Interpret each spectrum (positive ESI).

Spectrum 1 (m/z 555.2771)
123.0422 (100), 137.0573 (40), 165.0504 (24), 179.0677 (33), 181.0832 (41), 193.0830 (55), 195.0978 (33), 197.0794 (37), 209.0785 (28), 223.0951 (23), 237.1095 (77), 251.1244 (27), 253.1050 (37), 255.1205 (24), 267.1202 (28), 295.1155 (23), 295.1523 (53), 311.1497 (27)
No confident match or formula. RT 612 s.

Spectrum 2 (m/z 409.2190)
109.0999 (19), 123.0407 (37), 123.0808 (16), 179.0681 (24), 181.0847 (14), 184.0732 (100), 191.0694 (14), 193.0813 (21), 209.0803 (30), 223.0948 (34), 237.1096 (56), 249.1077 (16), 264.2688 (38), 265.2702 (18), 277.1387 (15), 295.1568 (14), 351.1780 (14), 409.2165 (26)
Low-mass fragments fit 123.0808 C8H11O+. RT 604 s.

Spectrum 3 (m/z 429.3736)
95.0862 (5, C7H11+), 109.1012 (7, C8H13+), 137.0965 (7, C9H13O+), 139.0750 (5, C8H11O2+), 149.0960 (13, C10H13O+), 151.0770 (6), 163.1117 (17, C11H15O+), 165.0909 (100, C10H13O2+), 166.0939 (13), 167.9937 (9), 175.1110 (7, C12H15O+), 177.0907 (20, C11H13O2+), 187.1106 (6), 191.1068 (21, C12H15O2+), 201.1266 (5, C14H17O+), 205.1217 (17, C13H17O2+), 219.1386 (6, C14H19O2+), 429.3740 (15, precursor)
Tentative composition C29H49O2+. RT 624 s.
Chance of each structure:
  Cc1c(C)c2c(c(C)c1O)C=CC(C)(CCCC(C)CCCC(C)CCCC(C)C)O2 as [M+H]+ (0.30)
  Tocopherylquinone, CC1=C(C)C(=O)C(CCC(C)(O)CCCC(C)CCCC(C)CCCC(C)C)=C(C)C1=O as [M+H-H2O]+ (0.07)
  something else (0.63)

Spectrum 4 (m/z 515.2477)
97.0644 (25, C6H9O+), 123.0418 (100), 123.0818 (28), 137.0585 (80), 179.0663 (36), 181.0836 (51, C8H14NaO3+), 193.0848 (38), 197.0791 (69, C8H14NaO4+), 209.0794 (36), 235.1314 (31, C12H20NaO3+), 237.1107 (30), 251.1263 (27, C12H20NaO4+), 253.1019 (30, C20H13+), 253.1414 (27, C12H22NaO4+), 255.1212 (24, C11H20NaO5+), 267.1204 (32, C12H20NaO5+), 513.2697 (26), 513.4083 (54)
Tentative composition C23H40NaO11+. This scan alone may not settle the call. RT 590 s.

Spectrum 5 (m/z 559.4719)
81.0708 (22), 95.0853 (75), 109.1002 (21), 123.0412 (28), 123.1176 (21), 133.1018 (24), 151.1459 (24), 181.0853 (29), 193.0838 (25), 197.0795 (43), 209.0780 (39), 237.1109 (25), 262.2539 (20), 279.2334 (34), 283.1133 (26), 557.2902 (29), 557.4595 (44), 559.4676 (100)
Low-mass fragments fit 133.1018 C10H13+, 95.0853 C7H11+. RT 610 s.

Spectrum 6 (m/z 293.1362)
109.1017 (23, C8H13+), 119.0846 (9, C9H11+), 121.1021 (14, C9H13+), 123.0414 (34), 123.0796 (29, C8H11O+), 137.0969 (12, C9H13O+), 151.1466 (10), 163.0734 (9, C8H12NaO2+), 179.0686 (71, C8H12NaO3+), 179.1063 (11, C11H15O2+), 195.0986 (12, C9H16NaO3+ (loss of C5H6O2)), 235.0957 (55), 235.1292 (13, C12H20NaO3+ (loss of C2H2O2)), 237.1100 (100), 238.1133 (9), 291.1209 (11), 291.1539 (18), 293.1347 (34, precursor)
Tentative composition C14H22NaO5+. Another ion of the same compound would help confirm this. RT 626 s.

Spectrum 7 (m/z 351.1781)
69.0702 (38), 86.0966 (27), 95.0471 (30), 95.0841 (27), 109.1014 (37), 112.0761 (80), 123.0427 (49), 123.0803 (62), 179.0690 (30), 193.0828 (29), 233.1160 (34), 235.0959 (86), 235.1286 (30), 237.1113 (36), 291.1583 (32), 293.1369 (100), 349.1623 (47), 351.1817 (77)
Low-mass fragments fit 123.0803 C8H11O+, 112.0761 C6H10NO+, 109.1014 C8H13+, 86.0966 C5H12N+, 69.0702 C5H9+. RT 586 s.

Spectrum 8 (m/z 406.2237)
95.0850 (2), 137.0597 (2), 166.9851 (9), 167.9935 (100, C7H6NS2+), 168.9957 (10), 169.9898 (9), 237.1108 (2), 406.2242 (58, precursor)
Tentative composition C23H36NOS2+. RT 629 s.
Chance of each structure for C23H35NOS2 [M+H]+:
  CCCCCCCCCCCCCCCC(=O)Sc1nc2ccccc2s1 (in silico) (0.15)
  something else (0.85)

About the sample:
Source given for the study: food metagenome
Instrument: maXis
Preparation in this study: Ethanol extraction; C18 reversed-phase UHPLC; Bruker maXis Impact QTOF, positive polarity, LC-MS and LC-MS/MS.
Run details: extract: ethanol; setting: Amazon food; food: Baked arepas filled with canned jam (diablito) and mayonesse; method: C18 RP-UHPLC, maXis Impact, positive mode; material: food
Study: UrbanizationGradient Foods
Tags: food, amazon
